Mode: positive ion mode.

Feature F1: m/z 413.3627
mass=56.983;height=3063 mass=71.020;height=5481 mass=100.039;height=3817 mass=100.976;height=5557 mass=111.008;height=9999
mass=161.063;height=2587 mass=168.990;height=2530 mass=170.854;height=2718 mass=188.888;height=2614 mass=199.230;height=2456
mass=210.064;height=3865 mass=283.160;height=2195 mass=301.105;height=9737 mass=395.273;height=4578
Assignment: Tentative composition C25H49O4+. tR 1.0 min.

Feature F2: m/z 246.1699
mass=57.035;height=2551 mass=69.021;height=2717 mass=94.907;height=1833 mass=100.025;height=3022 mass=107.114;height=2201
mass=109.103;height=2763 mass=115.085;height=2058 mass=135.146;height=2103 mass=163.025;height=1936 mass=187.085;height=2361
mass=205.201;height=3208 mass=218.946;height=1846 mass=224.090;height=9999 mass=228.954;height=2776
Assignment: Tentative composition C12H24NO4+. Some main peaks are unassigned, so the spectrum may be mixed. tR 1.0 min.

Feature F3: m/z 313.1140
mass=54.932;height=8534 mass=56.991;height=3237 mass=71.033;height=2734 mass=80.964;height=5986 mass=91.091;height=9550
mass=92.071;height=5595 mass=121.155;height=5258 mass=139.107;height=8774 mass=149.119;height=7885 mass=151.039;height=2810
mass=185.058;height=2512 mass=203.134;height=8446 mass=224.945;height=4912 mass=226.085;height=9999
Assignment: No formula scored well. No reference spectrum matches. tR 1.0 min.

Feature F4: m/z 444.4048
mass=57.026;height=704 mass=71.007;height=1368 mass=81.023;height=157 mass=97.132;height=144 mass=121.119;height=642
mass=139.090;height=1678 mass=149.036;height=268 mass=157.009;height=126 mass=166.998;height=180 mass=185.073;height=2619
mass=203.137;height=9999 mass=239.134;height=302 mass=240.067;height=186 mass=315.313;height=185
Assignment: Tentative composition C26H54NO4+. A better scan would help confirm this. Some main peaks are unassigned, so the spectrum may be mixed. tR 1.0 min.

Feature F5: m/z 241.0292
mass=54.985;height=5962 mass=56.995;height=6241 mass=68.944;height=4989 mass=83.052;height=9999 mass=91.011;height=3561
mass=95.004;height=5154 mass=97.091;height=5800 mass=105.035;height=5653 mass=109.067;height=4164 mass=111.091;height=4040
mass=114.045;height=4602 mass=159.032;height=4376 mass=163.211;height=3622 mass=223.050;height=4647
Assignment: No formula scored well. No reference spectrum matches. tR 1.0 min.

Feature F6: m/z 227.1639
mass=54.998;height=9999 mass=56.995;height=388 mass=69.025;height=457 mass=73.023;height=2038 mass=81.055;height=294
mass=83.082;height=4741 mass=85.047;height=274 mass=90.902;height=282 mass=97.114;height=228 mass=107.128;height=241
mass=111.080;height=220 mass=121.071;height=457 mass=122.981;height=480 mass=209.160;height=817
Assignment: Composition C13H23O3+; not identified further. A better scan would help confirm this. Some main peaks are unassigned, so the spectrum may be mixed. tR 1.0 min.

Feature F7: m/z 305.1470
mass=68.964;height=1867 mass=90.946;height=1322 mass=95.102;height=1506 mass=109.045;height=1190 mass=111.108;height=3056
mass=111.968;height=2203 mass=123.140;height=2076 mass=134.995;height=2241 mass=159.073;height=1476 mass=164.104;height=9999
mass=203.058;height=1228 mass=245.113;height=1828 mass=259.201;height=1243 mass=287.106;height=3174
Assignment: Tentative composition C14H22N2NaO4+. tR 1.0 min.

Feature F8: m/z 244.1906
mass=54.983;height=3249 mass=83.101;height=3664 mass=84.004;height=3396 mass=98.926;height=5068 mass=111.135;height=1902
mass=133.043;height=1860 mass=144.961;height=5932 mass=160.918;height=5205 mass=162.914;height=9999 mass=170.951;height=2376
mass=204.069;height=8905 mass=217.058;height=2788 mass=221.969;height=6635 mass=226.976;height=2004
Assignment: Tentative composition C13H26NO3+. Some main peaks are unassigned, so the spectrum may be mixed. tR 1.0 min.

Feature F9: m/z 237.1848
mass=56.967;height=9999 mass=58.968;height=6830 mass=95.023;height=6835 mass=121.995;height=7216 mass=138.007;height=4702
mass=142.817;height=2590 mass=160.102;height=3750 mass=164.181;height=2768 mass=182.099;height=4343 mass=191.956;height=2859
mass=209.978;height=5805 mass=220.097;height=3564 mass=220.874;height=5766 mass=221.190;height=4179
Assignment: Tentative composition C15H25O2+. Some main peaks are unassigned, so the spectrum may be mixed. tR 1.0 min.

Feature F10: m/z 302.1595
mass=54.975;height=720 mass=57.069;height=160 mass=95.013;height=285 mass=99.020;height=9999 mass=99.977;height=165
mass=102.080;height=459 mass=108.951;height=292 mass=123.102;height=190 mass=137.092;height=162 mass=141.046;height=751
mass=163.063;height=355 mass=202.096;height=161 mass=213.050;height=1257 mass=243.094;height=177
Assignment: Tentative composition C14H24NO6+. A better scan would help confirm this. Some main peaks are unassigned, so the spectrum may be mixed. tR 1.0 min.

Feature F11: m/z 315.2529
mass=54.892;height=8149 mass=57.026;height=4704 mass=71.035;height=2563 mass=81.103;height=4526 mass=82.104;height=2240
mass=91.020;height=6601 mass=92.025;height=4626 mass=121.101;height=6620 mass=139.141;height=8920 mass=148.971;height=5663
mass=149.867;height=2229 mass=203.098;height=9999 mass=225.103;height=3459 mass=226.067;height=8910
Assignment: Tentative composition C18H35O4+. Some main peaks are unassigned, so the spectrum may be mixed. tR 1.1 min.

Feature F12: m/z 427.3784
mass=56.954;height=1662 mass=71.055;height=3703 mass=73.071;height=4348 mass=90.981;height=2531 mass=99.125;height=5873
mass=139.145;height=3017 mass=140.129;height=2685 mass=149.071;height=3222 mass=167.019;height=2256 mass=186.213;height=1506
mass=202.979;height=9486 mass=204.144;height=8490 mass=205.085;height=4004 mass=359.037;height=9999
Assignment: Composition C26H51O4+; not identified further. A better scan would help confirm this. Some main peaks are unassigned, so the spectrum may be mixed. tR 1.1 min.

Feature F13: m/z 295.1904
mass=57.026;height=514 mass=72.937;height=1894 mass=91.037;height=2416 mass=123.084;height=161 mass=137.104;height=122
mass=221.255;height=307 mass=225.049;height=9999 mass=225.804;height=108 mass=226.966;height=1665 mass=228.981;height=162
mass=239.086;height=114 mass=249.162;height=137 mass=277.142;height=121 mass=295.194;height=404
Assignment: Reads as siloxane background ion. A better scan would help confirm this. tR 1.1 min.

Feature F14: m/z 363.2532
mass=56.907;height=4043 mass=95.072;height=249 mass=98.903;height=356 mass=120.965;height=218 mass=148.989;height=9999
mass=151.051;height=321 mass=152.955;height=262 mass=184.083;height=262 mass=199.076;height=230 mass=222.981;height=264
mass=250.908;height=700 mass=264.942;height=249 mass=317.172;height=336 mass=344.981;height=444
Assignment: Tentative composition C22H35O4+. A better scan would help confirm this. Some main peaks are unassigned, so the spectrum may be mixed. tR 1.1 min.

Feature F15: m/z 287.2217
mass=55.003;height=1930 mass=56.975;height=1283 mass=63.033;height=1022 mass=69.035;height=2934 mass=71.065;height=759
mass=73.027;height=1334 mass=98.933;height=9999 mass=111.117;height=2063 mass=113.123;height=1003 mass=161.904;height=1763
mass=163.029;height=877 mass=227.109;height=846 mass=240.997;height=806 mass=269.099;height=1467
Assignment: Tentative composition C16H31O4+. Some main peaks are unassigned, so the spectrum may be mixed. tR 1.1 min.

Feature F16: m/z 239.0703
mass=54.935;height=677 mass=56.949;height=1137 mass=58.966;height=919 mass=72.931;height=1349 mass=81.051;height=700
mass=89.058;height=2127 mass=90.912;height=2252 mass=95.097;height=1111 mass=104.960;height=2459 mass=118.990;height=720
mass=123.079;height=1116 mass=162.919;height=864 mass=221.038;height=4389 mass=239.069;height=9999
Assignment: No formula scored well. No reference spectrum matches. tR 1.1 min.

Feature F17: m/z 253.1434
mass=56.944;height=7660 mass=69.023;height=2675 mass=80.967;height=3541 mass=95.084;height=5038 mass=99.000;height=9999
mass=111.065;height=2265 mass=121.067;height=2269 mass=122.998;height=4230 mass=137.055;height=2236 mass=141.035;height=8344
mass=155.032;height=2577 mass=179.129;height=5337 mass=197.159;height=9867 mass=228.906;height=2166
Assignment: Tentative composition C14H21O4+. Another ion of the same compound would help confirm this. Some main peaks are unassigned, so the spectrum may be mixed. tR 1.1 min.

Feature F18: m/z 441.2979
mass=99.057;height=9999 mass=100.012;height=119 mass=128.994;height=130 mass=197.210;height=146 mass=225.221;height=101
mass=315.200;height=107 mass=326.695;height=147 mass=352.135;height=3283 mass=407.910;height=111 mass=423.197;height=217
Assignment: Tentative composition C26H42NaO4+. A better scan would help confirm this. Some main peaks are unassigned, so the spectrum may be mixed. tR 1.1 min.

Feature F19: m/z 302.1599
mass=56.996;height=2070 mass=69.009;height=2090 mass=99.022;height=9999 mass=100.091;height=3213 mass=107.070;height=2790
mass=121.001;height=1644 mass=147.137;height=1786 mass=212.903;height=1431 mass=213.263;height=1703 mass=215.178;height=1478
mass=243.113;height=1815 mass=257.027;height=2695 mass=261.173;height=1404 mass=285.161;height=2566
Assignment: Tentative composition C14H24NO6+. Some main peaks are unassigned, so the spectrum may be mixed. tR 1.1 min.

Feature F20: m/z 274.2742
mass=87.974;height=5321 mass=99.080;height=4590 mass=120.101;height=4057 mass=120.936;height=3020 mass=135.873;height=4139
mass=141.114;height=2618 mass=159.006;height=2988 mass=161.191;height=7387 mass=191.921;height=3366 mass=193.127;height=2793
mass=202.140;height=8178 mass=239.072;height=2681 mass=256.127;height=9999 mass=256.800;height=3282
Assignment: Tentative composition C16H36NO2+. tR 1.1 min.

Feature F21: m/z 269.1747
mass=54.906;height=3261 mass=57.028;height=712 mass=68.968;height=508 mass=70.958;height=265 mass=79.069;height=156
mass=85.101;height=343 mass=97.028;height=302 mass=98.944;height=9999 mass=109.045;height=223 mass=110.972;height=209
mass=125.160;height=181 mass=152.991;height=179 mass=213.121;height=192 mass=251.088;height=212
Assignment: Composition C15H25O4+; not identified further. A better scan would help confirm this. Some main peaks are unassigned, so the spectrum may be mixed. tR 1.1 min.

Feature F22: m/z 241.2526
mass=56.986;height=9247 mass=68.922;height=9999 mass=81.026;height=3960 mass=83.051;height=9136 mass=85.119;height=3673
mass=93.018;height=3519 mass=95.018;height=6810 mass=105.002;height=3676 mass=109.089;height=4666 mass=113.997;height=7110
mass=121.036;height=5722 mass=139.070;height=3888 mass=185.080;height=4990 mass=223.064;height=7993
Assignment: No formula scored well. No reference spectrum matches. tR 1.1 min.

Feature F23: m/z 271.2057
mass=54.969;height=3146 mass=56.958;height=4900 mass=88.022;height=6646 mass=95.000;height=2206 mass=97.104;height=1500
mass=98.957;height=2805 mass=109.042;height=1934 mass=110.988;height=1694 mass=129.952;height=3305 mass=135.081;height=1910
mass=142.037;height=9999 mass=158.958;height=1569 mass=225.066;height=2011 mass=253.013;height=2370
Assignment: No formula scored well. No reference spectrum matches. tR 1.1 min.

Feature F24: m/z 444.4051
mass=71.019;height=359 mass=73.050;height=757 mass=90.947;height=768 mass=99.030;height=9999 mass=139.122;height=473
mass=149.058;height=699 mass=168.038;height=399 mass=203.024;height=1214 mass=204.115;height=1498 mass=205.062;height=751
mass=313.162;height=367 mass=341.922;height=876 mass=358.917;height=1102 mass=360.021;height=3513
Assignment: Composition C26H54NO4+; not identified further. A better scan would help confirm this. tR 1.1 min.

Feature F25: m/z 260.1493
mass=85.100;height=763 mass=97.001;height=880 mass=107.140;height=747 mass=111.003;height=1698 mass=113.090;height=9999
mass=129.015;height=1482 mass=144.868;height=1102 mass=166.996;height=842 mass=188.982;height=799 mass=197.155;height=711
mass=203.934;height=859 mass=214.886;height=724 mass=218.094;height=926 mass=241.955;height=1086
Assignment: Tentative composition C12H22NO5+. Some main peaks are unassigned, so the spectrum may be mixed. tR 1.1 min.

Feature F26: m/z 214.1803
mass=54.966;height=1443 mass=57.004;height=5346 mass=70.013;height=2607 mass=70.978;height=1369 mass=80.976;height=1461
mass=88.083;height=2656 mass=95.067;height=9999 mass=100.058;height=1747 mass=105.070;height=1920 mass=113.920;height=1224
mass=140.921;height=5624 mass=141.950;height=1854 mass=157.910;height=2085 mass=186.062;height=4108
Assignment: Tentative composition C12H24NO2+. Some main peaks are unassigned, so the spectrum may be mixed. tR 1.1 min.

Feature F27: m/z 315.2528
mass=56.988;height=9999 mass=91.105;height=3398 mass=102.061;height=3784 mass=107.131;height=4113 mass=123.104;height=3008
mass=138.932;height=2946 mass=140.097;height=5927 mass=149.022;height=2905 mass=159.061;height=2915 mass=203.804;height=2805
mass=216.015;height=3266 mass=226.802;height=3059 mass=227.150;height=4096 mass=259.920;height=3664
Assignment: Tentative composition C18H35O4+. Some main peaks are unassigned, so the spectrum may be mixed. tR 1.1 min.

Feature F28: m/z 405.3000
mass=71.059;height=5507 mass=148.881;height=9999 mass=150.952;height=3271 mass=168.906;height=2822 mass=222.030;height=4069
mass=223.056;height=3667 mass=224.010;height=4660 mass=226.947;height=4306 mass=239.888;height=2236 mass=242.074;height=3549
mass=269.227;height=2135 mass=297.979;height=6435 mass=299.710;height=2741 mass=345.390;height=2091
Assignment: Tentative composition C25H41O4+. Some main peaks are unassigned, so the spectrum may be mixed. tR 1.1 min.

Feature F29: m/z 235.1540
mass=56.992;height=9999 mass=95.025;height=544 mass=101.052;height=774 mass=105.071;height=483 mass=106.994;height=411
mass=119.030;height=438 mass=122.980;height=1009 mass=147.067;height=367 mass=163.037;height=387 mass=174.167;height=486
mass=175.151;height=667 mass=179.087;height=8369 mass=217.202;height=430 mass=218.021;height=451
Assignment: Composition C11H23O5+; not identified further. A better scan would help confirm this. tR 1.1 min.

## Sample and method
Organism or sample type: Homo sapiens
Mass spectrometer: Orbitrap Eclipse
Sample metadata: method: MS/MS in quadrupole linear ion trap; material: plasma (NIST SRM 1950 reference material)
Title: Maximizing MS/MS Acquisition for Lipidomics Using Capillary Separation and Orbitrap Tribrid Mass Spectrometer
Keywords: lipidomics, nanoLC, tribrid instrument
Repository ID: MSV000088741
